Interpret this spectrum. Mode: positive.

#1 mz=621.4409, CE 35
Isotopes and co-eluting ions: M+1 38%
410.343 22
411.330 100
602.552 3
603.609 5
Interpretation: Ranked ion formulas (unconfirmed): C33H67O6P2+ 0.45. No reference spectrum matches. Retention 100.5 min.

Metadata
Listed for the study as a whole: Petroselinum crispum, blank sample
MS platform: LTQ-FT (Thermo Fisher Scientific)
Sample: organism: Petroselinum crispum; tissue: root; treatment: cultivation shelf grown, 15N labeled; cultivar: Paramount
Study: LC-MS analysis of parsley
Accession: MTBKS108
